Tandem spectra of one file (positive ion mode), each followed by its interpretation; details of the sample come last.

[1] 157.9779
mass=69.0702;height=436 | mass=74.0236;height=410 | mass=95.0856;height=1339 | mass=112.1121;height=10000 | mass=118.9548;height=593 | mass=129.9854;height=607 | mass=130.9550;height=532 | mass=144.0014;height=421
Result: Likely inorganic or metal-containing ion. A better scan would help confirm this. Confidence 0.78. The spectrum may be mixed. Eluted at 5.1 min. CE 32.

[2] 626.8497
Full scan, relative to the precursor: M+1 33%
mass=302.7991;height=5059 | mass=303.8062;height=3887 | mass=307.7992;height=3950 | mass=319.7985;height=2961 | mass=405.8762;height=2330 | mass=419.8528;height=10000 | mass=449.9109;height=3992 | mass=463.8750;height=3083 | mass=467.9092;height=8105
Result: Likely inorganic or metal-containing ion. Confidence 0.80. Eluted at 5.1 min. CE 32.

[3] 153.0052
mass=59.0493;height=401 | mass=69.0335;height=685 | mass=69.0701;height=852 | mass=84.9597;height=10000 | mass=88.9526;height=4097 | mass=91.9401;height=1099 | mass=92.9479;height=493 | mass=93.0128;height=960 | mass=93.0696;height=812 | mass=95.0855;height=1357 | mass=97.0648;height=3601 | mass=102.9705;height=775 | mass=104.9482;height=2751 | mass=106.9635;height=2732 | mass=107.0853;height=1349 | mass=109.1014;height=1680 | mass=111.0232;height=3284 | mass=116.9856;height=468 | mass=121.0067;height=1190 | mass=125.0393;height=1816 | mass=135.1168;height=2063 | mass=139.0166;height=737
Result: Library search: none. No confident formula. The spectrum may be mixed. Eluted at 5.1 min. CE 32.

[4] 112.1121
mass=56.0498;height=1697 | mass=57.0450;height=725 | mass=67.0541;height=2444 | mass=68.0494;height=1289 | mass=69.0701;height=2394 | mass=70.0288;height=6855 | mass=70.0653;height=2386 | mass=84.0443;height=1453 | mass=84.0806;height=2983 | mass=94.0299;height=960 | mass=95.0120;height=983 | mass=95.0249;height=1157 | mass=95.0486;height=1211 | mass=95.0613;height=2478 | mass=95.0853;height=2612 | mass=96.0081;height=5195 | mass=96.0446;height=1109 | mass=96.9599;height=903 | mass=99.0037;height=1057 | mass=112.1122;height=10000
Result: Tentative composition C7H14N+. May be an in-source fragment. The spectrum may be mixed. Eluted at 5.1 min. CE 32.

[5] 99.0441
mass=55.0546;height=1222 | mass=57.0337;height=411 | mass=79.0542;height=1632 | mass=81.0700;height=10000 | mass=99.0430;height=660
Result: C5H7O2+; most likely C5H6O2 as [M+H]+. No structure assigned. The spectrum may be mixed. Eluted at 5.2 min. CE 32.

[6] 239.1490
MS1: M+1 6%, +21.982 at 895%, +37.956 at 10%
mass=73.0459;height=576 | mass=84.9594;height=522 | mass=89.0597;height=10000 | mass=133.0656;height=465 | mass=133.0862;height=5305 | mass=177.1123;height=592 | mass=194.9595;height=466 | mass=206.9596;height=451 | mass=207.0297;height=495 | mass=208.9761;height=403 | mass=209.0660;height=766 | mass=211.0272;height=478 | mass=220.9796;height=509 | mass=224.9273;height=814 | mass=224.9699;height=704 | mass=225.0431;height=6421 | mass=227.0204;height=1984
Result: C10H23O6+; most likely C10H22O6 as [M+H]+. No structure assigned. Confidence 0.75. Eluted at 5.2 min. CE 32.
Possible structures for C10H22O6 [M+H]+ (probability): pentaethylene glycol, OCCOCCOCCOCCOCCO, p=0.44; none of these, p=0.56

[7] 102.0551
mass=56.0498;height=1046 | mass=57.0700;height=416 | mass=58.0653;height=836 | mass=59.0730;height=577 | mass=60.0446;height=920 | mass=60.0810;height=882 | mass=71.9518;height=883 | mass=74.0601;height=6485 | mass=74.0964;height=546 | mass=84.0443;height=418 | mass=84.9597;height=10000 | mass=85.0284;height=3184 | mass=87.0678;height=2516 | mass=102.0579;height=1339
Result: C4H8NO2+; most likely C4H7NO2 as [M+H]+. No structure assigned. The spectrum may be mixed. Eluted at 5.2 min. CE 32.

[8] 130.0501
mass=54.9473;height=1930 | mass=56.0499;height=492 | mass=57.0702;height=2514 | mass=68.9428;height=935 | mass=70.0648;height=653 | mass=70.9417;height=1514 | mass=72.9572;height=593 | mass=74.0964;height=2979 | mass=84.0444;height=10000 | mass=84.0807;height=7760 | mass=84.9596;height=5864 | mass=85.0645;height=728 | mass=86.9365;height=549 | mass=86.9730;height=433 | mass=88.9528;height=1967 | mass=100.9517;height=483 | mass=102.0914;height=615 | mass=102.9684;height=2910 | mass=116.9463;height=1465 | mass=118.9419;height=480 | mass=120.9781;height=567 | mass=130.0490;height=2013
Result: Likely glutamic acid, NC(CCC(=O)O)C(=O)O (C5H9NO4, [M+H-H2O]+). The spectrum may be mixed. Eluted at 5.2 min. CE 32.

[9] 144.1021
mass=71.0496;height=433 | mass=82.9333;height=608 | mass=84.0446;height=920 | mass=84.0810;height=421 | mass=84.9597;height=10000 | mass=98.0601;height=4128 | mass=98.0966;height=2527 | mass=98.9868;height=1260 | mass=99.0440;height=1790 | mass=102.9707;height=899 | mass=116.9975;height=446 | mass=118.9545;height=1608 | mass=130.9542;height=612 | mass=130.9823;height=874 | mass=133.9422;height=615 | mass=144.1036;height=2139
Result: Composition C7H14NO2+; not identified further. The spectrum may be mixed. Eluted at 5.2 min. CE 32.

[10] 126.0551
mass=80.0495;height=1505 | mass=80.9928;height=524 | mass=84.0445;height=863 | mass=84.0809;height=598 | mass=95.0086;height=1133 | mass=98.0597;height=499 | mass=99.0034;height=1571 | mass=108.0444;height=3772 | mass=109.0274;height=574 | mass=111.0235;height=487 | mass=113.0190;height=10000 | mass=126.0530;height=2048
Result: Tentative composition C6H8NO2+. Much of the strong signal is not assigned to this ion. The spectrum may be mixed. Eluted at 5.2 min. CE 32.

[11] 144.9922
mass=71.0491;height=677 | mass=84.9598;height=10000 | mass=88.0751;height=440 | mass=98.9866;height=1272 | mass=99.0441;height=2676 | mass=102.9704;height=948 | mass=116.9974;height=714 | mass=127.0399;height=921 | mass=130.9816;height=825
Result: Likely inorganic or metal-containing ion. A better scan would help confirm this. Confidence 0.78. The spectrum may be mixed. Eluted at 5.2 min. CE 32.

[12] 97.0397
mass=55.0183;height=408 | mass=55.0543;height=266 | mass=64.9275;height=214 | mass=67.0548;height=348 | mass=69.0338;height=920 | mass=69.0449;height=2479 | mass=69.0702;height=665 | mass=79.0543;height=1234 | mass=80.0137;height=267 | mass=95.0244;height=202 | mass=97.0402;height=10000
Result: C4H5N2O+; most likely C4H4N2O as [M+H]+. No structure assigned. The spectrum may be mixed. Eluted at 5.2 min. CE 32.

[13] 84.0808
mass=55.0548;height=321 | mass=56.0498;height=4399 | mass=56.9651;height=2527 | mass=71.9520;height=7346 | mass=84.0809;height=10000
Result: Composition C5H10N+; not identified further. The spectrum may be mixed. Eluted at 5.2 min. CE 32.

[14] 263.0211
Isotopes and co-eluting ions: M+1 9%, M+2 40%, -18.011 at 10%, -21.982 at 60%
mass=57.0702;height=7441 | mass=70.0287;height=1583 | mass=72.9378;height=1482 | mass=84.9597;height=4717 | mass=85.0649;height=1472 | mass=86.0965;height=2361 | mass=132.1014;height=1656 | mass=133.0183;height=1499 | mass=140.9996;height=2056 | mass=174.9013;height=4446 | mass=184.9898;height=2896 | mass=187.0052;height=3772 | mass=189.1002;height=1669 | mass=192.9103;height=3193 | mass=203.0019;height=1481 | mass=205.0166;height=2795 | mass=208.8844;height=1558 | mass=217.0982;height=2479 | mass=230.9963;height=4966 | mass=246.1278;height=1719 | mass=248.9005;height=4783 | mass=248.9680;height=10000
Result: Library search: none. No confident formula. Fragments with one fitting formula: 85.0649 C5H9O+, 70.0287 C3H4NO+, 57.0702 C4H9+. Eluted at 5.2 min. CE 32.

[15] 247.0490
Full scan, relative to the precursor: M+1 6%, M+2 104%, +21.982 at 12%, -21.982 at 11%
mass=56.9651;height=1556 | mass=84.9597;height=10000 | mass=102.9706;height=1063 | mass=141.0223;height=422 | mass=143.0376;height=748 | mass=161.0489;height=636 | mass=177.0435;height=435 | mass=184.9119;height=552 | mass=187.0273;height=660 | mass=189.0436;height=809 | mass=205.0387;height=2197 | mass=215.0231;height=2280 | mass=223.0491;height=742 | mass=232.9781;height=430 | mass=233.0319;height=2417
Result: Likely calcium adduct ion: CaC8H15O6+. Confidence 0.76. Eluted at 5.3 min. CE 32.

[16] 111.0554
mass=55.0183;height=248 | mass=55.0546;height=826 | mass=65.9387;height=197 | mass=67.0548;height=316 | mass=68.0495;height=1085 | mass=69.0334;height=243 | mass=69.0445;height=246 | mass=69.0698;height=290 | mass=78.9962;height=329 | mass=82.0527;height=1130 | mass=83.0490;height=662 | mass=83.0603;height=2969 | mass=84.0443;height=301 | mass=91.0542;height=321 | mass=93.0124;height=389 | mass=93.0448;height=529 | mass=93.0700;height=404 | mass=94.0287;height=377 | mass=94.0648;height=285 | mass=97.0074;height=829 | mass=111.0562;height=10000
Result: C5H7N2O+; most likely C5H6N2O as [M+H]+. No structure assigned. Confidence 0.82. The spectrum may be mixed. Eluted at 5.3 min. CE 32.
Possible structures for C5H6N2O [M+H]+ (probability): Imidazole-4-acetaldehyde, O=CCc1c[nH]cn1, p=0.44; none of these, p=0.56

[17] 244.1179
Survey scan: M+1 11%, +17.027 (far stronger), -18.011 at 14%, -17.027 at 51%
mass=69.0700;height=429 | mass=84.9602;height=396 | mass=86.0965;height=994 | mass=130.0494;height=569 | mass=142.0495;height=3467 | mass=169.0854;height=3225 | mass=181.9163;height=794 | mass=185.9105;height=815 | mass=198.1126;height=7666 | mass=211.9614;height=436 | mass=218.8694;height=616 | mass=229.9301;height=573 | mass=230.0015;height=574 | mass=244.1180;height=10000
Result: C11H18NO5+; most likely C11H17NO5 as [M+H]+. No structure assigned. Class: Carboxylic acids and derivatives. Confidence 0.81. Eluted at 5.3 min. CE 32.
Possible structures for C11H17NO5 [M+H]+ (probability): CC(C)CC(C(=O)O)N1CC(C(=O)O)CC1=O, p=0.37; CCC(C)C(C(=O)O)N1CC(C(=O)O)CC1=O, p=0.05; none of these, p=0.58

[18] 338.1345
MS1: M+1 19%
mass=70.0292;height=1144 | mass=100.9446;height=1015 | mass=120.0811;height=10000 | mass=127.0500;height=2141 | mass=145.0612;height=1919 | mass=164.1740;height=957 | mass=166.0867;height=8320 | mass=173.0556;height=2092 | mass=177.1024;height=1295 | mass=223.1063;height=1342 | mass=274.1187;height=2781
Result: Tentatively Asp-Gly-Phe, NC(CC(=O)O)C(=O)NCC(=O)NC(Cc1ccccc1)C(=O)O or a related isomer (C15H19N3O6, [M+H]+). Confidence 0.63. Eluted at 5.3 min. CE 32.
Possible structures for C15H19N3O6 [M+H]+ (probability): Asp-Gly-Phe, NC(CC(=O)O)C(=O)NCC(=O)NC(Cc1ccccc1)C(=O)O, p=0.63; none of these, p=0.37

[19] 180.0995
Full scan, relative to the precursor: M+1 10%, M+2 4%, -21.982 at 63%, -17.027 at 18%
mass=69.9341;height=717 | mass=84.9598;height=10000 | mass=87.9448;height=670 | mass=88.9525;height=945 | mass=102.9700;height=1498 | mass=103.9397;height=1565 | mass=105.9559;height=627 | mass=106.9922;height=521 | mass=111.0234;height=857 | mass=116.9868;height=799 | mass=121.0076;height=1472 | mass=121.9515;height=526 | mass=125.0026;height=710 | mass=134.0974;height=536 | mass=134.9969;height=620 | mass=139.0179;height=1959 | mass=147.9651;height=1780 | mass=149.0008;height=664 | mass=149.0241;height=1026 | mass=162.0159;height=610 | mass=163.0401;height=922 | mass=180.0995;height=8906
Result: Composition C8H15NNaO2+; not identified further. This ion alone may not settle the call. Much of the strong signal is not assigned to this ion. Eluted at 5.3 min. CE 32.

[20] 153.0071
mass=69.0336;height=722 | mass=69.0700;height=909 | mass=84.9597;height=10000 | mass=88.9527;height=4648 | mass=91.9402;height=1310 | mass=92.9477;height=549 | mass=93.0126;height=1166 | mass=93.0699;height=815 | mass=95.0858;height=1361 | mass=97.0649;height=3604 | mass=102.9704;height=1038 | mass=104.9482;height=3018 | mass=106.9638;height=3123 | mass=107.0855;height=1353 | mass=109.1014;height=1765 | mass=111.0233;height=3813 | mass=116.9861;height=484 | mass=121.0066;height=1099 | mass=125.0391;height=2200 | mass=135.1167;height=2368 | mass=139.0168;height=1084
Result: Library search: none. No confident formula. The spectrum may be mixed. Eluted at 5.3 min. CE 32.

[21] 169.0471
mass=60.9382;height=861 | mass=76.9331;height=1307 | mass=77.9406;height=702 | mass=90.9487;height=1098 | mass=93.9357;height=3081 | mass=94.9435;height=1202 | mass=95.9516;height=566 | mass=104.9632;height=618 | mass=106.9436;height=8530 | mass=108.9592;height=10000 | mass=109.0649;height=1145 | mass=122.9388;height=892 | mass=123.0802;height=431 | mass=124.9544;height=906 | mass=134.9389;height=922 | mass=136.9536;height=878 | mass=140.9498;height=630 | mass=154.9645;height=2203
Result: Composition C6H10NaO4+; not identified further. This ion alone may not settle the call. Much of the strong signal is not assigned to this ion. The spectrum may be mixed. Eluted at 5.3 min. CE 32.

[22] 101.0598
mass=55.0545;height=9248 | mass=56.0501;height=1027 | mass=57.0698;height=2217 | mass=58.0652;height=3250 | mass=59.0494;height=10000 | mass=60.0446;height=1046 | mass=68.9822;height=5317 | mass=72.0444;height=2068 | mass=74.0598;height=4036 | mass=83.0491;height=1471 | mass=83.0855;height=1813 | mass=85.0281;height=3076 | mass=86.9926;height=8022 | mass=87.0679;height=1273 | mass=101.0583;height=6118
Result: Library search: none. No confident formula. Neutral losses: C2H2O to 59.0494, CH2O2 to 55.0545. Fragments with one fitting formula: 85.0281 C4H5O2+, 83.0491 C5H7O+, 72.0444 C3H6NO+, 60.0446 C2H6NO+, 59.0494 C3H7O+, 57.0698 C4H9+, 55.0545 C4H7+. The spectrum may be mixed. Eluted at 5.3 min. CE 32.

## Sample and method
Source: Homo sapiens
Instrument: Thermo Q Exactive HF-X Orbitrap
This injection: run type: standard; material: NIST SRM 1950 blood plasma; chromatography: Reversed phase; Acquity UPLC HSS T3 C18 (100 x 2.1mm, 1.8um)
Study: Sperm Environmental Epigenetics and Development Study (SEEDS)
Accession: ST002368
